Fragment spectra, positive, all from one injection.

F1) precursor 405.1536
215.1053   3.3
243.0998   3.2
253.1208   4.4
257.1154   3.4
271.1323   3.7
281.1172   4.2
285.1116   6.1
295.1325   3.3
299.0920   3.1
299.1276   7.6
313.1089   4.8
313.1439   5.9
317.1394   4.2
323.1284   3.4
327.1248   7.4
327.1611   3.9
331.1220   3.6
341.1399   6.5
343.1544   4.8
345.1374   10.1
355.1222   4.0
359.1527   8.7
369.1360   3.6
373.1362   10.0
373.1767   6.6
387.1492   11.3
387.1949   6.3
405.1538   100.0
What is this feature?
Ion formula probably C21H25O8+. Retention time: 4.9 min.

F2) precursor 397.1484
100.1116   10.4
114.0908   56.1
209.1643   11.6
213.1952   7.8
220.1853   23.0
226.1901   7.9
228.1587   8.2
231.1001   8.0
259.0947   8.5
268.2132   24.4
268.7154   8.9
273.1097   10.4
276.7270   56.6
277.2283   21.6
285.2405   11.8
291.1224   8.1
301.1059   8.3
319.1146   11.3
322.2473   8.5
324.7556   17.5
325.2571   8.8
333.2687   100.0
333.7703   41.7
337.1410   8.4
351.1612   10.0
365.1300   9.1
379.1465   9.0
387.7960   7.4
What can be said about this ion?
Ion formula probably C19H25O9+. A better scan would help confirm this. Much of the strong signal is not assigned to this ion. Retention time: 4.9 min.

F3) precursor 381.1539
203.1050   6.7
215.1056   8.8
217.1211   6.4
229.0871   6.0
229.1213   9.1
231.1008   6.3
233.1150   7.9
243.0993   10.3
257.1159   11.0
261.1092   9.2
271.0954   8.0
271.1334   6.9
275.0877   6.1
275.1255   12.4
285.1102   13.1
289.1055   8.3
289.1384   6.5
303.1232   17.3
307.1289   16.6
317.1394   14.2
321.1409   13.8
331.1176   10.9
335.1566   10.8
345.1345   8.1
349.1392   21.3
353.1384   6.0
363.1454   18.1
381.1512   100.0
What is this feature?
C19H25O8+; most likely C19H24O8 as [M+H]+. No structure assigned. Retention time: 4.9 min.

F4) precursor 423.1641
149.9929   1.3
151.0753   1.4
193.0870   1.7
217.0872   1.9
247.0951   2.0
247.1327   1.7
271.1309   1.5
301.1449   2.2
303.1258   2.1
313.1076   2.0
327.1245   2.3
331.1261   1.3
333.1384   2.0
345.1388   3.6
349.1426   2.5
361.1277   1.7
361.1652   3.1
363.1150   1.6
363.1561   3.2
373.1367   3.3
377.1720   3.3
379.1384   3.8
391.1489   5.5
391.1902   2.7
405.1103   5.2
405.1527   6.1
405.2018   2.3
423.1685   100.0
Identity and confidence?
Losses from the precursor: H2O to 405.1527, C6H8O6 to 247.1327. Low-mass fragments fit 151.0753 C9H11O2+. No formula scored well. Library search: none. Retention time: 5.0 min.

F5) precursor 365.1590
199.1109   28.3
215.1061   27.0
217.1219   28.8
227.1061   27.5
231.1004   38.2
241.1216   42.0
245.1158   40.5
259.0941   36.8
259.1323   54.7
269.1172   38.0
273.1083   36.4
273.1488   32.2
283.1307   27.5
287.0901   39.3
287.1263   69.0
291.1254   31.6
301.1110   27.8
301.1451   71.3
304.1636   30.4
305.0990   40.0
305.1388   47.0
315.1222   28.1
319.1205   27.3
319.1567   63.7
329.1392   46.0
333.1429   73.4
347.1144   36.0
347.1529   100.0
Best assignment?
No formula scored well. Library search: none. Retention time: 5.0 min.

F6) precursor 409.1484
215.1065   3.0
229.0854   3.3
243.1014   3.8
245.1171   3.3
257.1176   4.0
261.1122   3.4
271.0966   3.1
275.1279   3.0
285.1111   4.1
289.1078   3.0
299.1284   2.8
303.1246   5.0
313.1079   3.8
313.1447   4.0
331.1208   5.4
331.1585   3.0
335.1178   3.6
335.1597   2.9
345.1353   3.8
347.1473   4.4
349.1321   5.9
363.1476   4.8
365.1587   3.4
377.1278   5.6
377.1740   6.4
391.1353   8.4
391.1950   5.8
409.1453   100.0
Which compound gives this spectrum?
Ion formula C20H25O9+; adduct and structure open. Retention time: 5.0 min.

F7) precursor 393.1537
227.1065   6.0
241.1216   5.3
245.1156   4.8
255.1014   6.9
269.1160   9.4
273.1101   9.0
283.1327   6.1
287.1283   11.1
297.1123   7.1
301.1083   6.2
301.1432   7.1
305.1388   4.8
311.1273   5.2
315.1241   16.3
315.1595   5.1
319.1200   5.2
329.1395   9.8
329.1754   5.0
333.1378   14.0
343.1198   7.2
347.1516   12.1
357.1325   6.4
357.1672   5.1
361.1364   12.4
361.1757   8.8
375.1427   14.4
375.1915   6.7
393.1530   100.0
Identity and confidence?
C20H25O8+; most likely C20H24O8 as [M+H]+. No structure assigned. Retention time: 5.0 min.

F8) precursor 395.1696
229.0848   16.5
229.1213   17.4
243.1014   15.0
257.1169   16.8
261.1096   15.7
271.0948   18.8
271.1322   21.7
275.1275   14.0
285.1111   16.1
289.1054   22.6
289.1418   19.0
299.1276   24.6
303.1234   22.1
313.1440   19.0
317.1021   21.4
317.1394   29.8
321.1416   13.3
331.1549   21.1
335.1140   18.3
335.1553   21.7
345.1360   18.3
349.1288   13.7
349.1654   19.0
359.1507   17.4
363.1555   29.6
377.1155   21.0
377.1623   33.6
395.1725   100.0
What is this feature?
Ion formula C20H27O8+; adduct and structure open. A better scan would help confirm this. Retention time: 5.1 min.

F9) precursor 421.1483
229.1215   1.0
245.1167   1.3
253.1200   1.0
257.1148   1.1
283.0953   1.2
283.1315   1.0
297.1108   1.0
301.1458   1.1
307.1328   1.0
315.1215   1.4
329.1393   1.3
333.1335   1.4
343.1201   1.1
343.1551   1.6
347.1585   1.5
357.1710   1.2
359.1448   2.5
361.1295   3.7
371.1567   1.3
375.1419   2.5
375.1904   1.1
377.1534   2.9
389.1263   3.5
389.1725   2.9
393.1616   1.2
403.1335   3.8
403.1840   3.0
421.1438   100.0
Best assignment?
Losses from the precursor: CH2O2 to 375.1419, C6H8O6 to 245.1167. No formula scored well. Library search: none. Retention time: 5.1 min.

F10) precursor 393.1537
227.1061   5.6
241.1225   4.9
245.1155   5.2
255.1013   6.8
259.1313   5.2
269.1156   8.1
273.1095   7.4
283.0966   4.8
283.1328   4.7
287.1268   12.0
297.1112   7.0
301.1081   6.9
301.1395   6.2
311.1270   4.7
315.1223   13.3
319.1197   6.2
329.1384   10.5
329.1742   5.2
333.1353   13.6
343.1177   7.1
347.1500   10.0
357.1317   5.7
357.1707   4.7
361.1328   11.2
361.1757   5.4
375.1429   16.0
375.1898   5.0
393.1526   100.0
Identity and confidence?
C20H25O8+; most likely C20H24O8 as [M+H]+. No structure assigned. (p = 0.85). Retention time: 5.1 min.
Peak assignments: m/z 227.1061 C15H15O2+; m/z 245.1155 C15H17O3+; m/z 255.1013 C16H15O3+; m/z 259.1313 C16H19O3+; m/z 269.1156 C17H17O3+; m/z 283.1328 C18H19O3+; m/z 287.1268 C17H19O4+; m/z 297.1112 C18H17O4+ (loss of C2H8O4); m/z 311.1270 C19H19O4+ (loss of CH6O4); m/z 315.1223 C18H19O5+ (loss of C2H6O3); m/z 357.1317 C20H21O6+ (loss of 2 H2O); m/z 375.1429 C20H23O7+ (loss of H2O); m/z 393.1526 C20H25O8+ (precursor)

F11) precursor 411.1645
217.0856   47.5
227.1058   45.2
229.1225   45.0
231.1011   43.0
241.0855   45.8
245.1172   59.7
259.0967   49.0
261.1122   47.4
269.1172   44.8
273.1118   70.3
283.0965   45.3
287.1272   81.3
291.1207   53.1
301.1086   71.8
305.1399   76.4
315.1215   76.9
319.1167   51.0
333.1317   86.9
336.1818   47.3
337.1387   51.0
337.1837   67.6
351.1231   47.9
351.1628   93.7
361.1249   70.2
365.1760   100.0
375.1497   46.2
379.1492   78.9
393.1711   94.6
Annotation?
C20H27O9+; most likely C20H26O9 as [M+H]+. No structure assigned. Retention time: 5.1 min.

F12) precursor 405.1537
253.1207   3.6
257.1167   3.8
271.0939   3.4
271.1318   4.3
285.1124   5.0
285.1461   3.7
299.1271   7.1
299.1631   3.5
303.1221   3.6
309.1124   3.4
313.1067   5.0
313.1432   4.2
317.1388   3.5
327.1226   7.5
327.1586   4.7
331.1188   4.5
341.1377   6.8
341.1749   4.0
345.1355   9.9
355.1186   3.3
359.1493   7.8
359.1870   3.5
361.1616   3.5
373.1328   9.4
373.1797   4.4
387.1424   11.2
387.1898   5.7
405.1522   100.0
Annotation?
Ion formula probably C21H25O8+. Retention time: 5.1 min.

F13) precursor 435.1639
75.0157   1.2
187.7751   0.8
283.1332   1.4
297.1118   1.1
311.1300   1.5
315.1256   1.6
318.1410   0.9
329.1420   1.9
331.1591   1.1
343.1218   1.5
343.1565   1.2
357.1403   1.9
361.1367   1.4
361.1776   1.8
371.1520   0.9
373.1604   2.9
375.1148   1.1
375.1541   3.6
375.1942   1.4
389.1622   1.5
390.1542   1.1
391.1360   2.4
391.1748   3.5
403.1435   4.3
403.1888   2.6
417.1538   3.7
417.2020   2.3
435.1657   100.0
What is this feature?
Ion formula C22H27O9+; adduct and structure open. A better scan would help confirm this. Retention time: 5.1 min.

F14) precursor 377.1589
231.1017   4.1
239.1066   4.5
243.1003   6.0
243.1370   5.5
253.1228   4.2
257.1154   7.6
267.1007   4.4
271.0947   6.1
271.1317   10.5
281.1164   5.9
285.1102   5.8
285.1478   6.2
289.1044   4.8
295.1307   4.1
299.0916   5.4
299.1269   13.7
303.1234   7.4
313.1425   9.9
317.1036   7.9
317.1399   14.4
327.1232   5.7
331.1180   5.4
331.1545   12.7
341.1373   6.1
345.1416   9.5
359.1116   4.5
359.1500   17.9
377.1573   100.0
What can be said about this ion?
C20H25O7+; most likely C20H24O7 as [M+H]+. No structure assigned. Retention time: 5.2 min.

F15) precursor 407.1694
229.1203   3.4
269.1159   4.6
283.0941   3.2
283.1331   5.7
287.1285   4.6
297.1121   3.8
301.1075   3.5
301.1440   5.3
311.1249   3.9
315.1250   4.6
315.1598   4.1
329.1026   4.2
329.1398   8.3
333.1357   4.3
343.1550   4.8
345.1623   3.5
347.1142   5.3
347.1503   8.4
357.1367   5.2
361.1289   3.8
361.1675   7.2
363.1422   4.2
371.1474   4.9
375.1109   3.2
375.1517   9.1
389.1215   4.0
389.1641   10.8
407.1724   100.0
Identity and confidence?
Losses from the precursor: 2 H2O to 371.1474. No formula scored well. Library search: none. Retention time: 5.2 min.

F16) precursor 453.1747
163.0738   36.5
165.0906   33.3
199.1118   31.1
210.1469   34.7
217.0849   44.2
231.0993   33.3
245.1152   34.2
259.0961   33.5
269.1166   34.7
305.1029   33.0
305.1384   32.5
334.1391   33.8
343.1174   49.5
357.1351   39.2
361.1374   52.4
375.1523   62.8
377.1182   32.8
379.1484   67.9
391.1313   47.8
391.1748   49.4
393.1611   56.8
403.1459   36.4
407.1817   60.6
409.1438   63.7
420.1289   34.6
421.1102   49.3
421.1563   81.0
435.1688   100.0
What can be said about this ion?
Low-mass fragments fit 165.0906 C10H13O2+. No formula scored well. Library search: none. Retention time: 5.2 min.

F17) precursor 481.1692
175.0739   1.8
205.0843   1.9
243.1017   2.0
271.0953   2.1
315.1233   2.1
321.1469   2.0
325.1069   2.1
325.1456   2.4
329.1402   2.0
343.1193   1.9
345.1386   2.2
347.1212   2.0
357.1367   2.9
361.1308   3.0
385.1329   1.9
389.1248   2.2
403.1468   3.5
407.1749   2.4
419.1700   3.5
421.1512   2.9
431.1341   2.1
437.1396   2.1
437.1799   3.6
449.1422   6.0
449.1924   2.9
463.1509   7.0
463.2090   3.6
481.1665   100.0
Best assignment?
Losses from the precursor: CH4O to 449.1422, CO2 to 437.1799. No formula scored well. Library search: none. Retention time: 5.3 min.

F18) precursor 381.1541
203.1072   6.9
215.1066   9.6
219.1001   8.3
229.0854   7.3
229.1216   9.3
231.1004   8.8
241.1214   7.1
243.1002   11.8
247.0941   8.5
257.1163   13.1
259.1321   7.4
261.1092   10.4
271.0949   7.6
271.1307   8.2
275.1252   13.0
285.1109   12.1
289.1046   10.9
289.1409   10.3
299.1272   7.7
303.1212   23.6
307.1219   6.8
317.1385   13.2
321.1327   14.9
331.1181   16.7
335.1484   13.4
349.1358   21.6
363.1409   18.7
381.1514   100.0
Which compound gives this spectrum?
C19H25O8+; most likely C19H24O8 as [M+H]+. No structure assigned. (p = 0.82). Retention time: 5.3 min.
Peak assignments: m/z 215.1066 C14H15O2+; m/z 219.1001 C13H15O3+; m/z 229.0854 C14H13O3+; m/z 229.1216 C15H17O2+; m/z 231.1004 C14H15O3+; m/z 241.1214 C16H17O2+; m/z 243.1002 C15H15O3+; m/z 257.1163 C16H17O3+; m/z 259.1321 C16H19O3+; m/z 271.0949 C16H15O4+; m/z 271.1307 C17H19O3+; m/z 285.1109 C17H17O4+ (loss of C2H8O4); m/z 299.1272 C18H19O4+ (loss of CH6O4); m/z 303.1212 C17H19O5+ (loss of C2H6O3); m/z 321.1327 C17H21O6+ (loss of C2H4O2); m/z 335.1484 C18H23O6+ (loss of CH2O2); m/z 381.1514 C19H25O8+ (precursor)

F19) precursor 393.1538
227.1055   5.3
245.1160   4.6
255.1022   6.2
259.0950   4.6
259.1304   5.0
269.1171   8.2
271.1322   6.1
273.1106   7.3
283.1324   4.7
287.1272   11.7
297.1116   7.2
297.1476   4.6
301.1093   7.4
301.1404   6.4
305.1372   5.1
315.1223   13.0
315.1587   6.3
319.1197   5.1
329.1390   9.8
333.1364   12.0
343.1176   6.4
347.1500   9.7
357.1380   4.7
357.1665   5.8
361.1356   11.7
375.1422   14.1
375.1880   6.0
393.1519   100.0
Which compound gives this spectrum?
C20H25O8+; most likely C20H24O8 as [M+H]+. No structure assigned. (p = 0.86). Retention time: 5.3 min.
Peak assignments: m/z 227.1055 C15H15O2+; m/z 245.1160 C15H17O3+; m/z 259.0950 C15H15O4+; m/z 269.1171 C17H17O3+; m/z 271.1322 C17H19O3+; m/z 273.1106 C16H17O4+; m/z 283.1324 C18H19O3+; m/z 287.1272 C17H19O4+; m/z 297.1116 C18H17O4+ (loss of C2H8O4); m/z 297.1476 C19H21O3+ (loss of CH4O5); m/z 305.1372 C17H21O5+ (loss of C3H4O3); m/z 315.1223 C18H19O5+ (loss of C2H6O3); m/z 315.1587 C19H23O4+ (loss of CH2O4); m/z 343.1176 C19H19O6+ (loss of CH6O2); m/z 375.1422 C20H23O7+ (loss of H2O); m/z 393.1519 C20H25O8+ (precursor)

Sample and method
Source given for the study: environmental samples
Acquired on: Q Exactive
Run details: setting: Eastern Tropical North Pacific, deep water (>500 m); material: deep seawater dissolved organic matter
Title: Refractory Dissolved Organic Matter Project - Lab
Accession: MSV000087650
